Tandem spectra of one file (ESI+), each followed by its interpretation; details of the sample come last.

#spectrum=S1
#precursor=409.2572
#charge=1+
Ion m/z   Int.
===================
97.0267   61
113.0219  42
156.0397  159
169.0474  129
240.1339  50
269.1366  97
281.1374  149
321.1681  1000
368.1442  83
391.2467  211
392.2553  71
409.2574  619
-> Best ion formula, uncertain: C21H38NaO6+. Estimated probability 0.67. It comes off at 4.3 min.
Annotated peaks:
- 97.0267: C3H6NaO2+
- 113.0219: C3H6NaO3+
- 169.0474: C6H10NaO4+
- 269.1366: C12H22NaO5+ (loss of C9H16O)
- 281.1374: C13H22NaO5+ (loss of C8H16O)
- 321.1681: C16H26NaO5+ (loss of C5H12O)
- 391.2467: C21H36NaO5+ (loss of H2O)
- 409.2574: precursor

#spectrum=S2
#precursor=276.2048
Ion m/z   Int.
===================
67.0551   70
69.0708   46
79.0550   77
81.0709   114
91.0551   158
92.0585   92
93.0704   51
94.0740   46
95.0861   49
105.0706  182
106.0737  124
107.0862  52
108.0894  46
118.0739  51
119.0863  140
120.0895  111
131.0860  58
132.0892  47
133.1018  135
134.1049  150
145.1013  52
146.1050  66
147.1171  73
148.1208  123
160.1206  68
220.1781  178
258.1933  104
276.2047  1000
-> Composition C18H27O2+; not identified further. The selected precursor is its M+1 isotope peak. It comes off at 4.3 min.

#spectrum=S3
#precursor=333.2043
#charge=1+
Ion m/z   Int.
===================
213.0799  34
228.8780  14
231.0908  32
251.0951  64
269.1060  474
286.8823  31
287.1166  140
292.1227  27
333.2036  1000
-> Best ion formula, uncertain: C18H30NaO4+. A better scan would help confirm this. It comes off at 4.4 min.

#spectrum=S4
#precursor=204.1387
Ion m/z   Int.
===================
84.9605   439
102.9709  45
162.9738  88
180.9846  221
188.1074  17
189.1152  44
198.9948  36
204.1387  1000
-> Reads as inorganic or metal-containing ion. Estimated probability 0.80. It comes off at 4.4 min.

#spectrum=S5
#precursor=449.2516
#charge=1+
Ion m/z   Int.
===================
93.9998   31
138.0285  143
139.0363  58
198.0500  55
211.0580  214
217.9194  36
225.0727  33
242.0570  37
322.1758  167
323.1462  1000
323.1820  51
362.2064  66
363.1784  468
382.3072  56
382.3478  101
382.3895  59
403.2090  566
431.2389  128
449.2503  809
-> Ion C23H38NaO7+, likely [M+Na]+ of C23H38O7; structure open. Estimated probability 0.88. It comes off at 4.5 min.
Annotated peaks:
- 139.0363: C5H8NaO3+
- 211.0580: C8H12NaO5+
- 323.1462: C15H24NaO6+ (loss of C8H14O)
- 363.1784: C18H28NaO6+ (loss of C5H10O)
- 403.2090: C21H32NaO6+ (loss of C2H6O)
- 431.2389: C23H36NaO6+ (loss of H2O)
- 449.2503: precursor

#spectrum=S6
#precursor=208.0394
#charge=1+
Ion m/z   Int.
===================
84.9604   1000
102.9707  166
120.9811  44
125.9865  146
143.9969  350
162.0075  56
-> Likely calcium adduct ion: CaC7H10N3O2+. Estimated probability 0.80. It comes off at 4.6 min.

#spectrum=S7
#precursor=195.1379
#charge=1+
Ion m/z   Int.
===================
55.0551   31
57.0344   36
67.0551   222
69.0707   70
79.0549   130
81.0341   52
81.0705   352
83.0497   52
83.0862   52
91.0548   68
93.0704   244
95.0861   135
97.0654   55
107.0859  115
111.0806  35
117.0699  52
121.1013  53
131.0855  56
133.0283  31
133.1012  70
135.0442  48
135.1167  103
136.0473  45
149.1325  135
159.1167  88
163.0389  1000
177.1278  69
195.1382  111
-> Composition C12H19O2+; not identified further. Estimated probability 1.00. It comes off at 4.6 min.
Annotated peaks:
- 67.0551: C5H7+ (loss of C7H12O2)
- 69.0707: C5H9+ (loss of C7H10O2)
- 79.0549: C6H7+ (loss of C6H12O2)
- 81.0341: C5H5O+ (loss of C7H14O)
- 81.0705: C6H9+ (loss of C6H10O2)
- 83.0497: C5H7O+ (loss of C7H12O)
- 83.0862: C6H11+ (loss of C6H8O2)
- 91.0548: C7H7+ (loss of C5H12O2)
- 93.0704: C7H9+ (loss of C5H10O2)
- 95.0861: C7H11+ (loss of C5H8O2)
- 97.0654: C6H9O+ (loss of C6H10O)
- 107.0859: C8H11+ (loss of C4H8O2)
- 117.0699: C9H9+ (loss of C3H10O2)
- 121.1013: C9H13+ (loss of C3H6O2)
- 131.0855: C10H11+ (loss of C2H8O2)
- 133.1012: C10H13+ (loss of C2H6O2)
- 135.1167: C10H15+ (loss of C2H4O2)
- 149.1325: C11H17+ (loss of CH2O2)
- 159.1167: C12H15+ (loss of 2 H2O)
- 177.1278: C12H17O+ (loss of H2O)
- 195.1382: precursor

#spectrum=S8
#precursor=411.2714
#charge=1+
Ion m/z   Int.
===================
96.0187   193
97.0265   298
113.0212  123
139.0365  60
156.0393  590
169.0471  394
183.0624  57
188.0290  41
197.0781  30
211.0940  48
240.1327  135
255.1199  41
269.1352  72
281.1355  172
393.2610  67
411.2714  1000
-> Ion C21H40NaO6+, likely [M+Na]+ of C21H40O6; structure open. Estimated probability 0.86. It comes off at 4.6 min.
Annotated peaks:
- 97.0265: C3H6NaO2+
- 113.0212: C3H6NaO3+
- 139.0365: C5H8NaO3+
- 169.0471: C6H10NaO4+
- 183.0624: C7H12NaO4+
- 197.0781: C8H14NaO4+
- 211.0940: C9H16NaO4+
- 255.1199: C11H20NaO5+ (loss of C10H20O)
- 269.1352: C12H22NaO5+ (loss of C9H18O)
- 281.1355: C13H22NaO5+ (loss of C8H18O)
- 393.2610: C21H38NaO5+ (loss of H2O)
- 411.2714: precursor

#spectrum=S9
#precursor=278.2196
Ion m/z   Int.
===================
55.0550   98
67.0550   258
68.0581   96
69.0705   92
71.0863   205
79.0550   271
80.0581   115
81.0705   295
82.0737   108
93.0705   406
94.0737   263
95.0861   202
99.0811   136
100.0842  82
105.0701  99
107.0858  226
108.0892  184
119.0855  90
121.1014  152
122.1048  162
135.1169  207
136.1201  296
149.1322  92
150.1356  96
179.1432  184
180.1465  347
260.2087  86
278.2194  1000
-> Composition C18H29O2+; not identified further. The selected precursor is its M+1 isotope peak. Estimated probability 0.98. It comes off at 4.6 min.

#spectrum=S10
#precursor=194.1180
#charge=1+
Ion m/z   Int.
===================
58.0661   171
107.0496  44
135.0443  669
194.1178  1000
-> Ion C11H16NO2+, likely [M]+ of C11H16NO2; structure open. Estimated probability 0.88. It comes off at 4.7 min.
Chance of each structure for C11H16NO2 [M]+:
- 57% (4-carboxyphenyl)methyl-trimethylazanium, C[N+](C)(C)Cc1ccc(C(=O)O)cc1
- 6% (3-carboxyphenyl)methyl-trimethylazanium, C[N+](C)(C)Cc1cccc(C(=O)O)c1
- 37% not listed
Annotated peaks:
- 58.0661: C3H8N+ (loss of C8H8O2)
- 107.0496: C7H7O+ (loss of C4H9NO)
- 135.0443: C8H7O2+ (loss of C3H9N)
- 194.1178: precursor

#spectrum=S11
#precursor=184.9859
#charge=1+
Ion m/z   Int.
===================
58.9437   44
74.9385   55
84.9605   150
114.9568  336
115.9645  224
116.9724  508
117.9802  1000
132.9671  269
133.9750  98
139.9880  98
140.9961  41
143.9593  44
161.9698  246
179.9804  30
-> Reads as inorganic or metal-containing ion. Estimated probability 0.80. It comes off at 4.7 min.

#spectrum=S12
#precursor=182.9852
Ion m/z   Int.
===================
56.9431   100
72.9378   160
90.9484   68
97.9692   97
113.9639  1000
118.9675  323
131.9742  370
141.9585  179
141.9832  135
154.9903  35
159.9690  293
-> Reads as inorganic or metal-containing ion. Estimated probability 0.80. It comes off at 4.8 min.

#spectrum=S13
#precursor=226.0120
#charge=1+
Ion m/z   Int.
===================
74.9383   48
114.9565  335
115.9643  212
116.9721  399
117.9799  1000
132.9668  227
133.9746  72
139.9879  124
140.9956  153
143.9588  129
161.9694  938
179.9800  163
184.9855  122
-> Reads as inorganic or metal-containing ion. Estimated probability 0.80. It comes off at 4.8 min.

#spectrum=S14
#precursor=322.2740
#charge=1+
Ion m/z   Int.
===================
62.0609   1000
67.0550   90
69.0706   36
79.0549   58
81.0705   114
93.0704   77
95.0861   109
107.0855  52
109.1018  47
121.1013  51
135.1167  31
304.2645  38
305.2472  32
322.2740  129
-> A weak lead: NAE 18:3, C20H35NO2, [M+H]+. Estimated probability 0.98. It comes off at 4.8 min.
Annotated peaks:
- 62.0609: C2H8NO+
- 67.0550: C5H7+
- 79.0549: C6H7+
- 81.0705: C6H9+
- 93.0704: C7H9+
- 95.0861: C7H11+
- 107.0855: C8H11+
- 109.1018: C8H13+
- 121.1013: C9H13+
- 322.2740: precursor

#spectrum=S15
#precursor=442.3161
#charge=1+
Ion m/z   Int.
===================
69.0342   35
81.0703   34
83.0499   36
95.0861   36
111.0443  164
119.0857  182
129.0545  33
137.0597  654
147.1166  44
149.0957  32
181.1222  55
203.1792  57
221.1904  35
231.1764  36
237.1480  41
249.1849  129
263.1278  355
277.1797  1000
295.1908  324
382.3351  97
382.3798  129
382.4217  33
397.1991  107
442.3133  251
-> Best ion formula, uncertain: C24H44NO6+. A better scan would help confirm this. It comes off at 4.8 min.

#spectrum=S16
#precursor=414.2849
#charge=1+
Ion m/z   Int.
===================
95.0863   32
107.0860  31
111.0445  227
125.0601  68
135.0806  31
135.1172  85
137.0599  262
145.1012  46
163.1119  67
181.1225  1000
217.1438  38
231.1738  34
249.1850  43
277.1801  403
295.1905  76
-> Best ion formula, uncertain: C22H40NO6+. Estimated probability 0.78. It comes off at 4.9 min.
Annotated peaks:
- 111.0445: C6H7O2+
- 125.0601: C7H9O2+
- 135.1172: C10H15+
- 137.0599: C8H9O2+
- 145.1012: C11H13+
- 163.1119: C11H15O+
- 181.1225: C11H17O2+
- 249.1850: C16H25O2+ (loss of C6H15NO4)
- 295.1905: C17H27O4+ (loss of C5H13NO2)

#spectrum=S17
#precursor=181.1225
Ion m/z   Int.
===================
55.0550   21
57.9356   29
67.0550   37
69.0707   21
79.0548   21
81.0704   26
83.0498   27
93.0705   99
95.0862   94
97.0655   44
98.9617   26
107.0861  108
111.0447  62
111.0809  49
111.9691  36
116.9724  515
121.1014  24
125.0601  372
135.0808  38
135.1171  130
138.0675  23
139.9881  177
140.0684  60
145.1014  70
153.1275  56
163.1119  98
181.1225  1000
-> Ion C11H17O2+, likely [M+H]+ of C11H16O2; structure open. Estimated probability 0.95. It comes off at 4.9 min.
Annotated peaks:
- 55.0550: C4H7+ (loss of C7H10O2)
- 67.0550: C5H7+ (loss of C6H10O2)
- 69.0707: C5H9+ (loss of C6H8O2)
- 79.0548: C6H7+ (loss of C5H10O2)
- 81.0704: C6H9+ (loss of C5H8O2)
- 83.0498: C5H7O+ (loss of C6H10O)
- 93.0705: C7H9+ (loss of C4H8O2)
- 95.0862: C7H11+ (loss of C4H6O2)
- 97.0655: C6H9O+ (loss of C5H8O)
- 107.0861: C8H11+ (loss of C3H6O2)
- 111.0447: C6H7O2+ (loss of C5H10)
- 111.0809: C7H11O+ (loss of C4H6O)
- 121.1014: C9H13+ (loss of C2H4O2)
- 125.0601: C7H9O2+ (loss of C4H8)
- 135.0808: C9H11O+ (loss of C2H6O)
- 135.1171: C10H15+ (loss of CH2O2)
- 145.1014: C11H13+ (loss of 2 H2O)
- 153.1275: C10H17O+ (loss of CO)
- 163.1119: C11H15O+ (loss of H2O)
- 181.1225: precursor

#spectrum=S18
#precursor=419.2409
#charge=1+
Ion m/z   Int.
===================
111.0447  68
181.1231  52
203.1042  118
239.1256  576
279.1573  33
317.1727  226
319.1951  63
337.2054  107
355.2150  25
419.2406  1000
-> Best ion formula, uncertain: C22H36NaO6+. Estimated probability 0.60. It comes off at 4.9 min.
Annotated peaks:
- 111.0447: C6H7O2+
- 181.1231: C11H17O2+
- 203.1042: C11H16NaO2+
- 239.1256: C11H20NaO4+ (loss of C11H16O2)
- 279.1573: C14H24NaO4+ (loss of C8H12O2)
- 317.1727: C17H26NaO4+ (loss of C5H10O2)
- 419.2406: precursor

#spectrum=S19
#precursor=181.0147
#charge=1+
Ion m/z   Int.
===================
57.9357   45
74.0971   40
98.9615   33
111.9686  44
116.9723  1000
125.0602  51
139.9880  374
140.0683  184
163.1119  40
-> Reads as inorganic or metal-containing ion. Estimated probability 0.80. It comes off at 5.0 min.

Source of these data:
Species: Ichnocarpus frutescens
MS platform: Q Exactive
Extract: ethyl acetate (100%)
Method: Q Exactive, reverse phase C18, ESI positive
Material: leaves
Project: sdiv ecometabolomics toydataset
Accession: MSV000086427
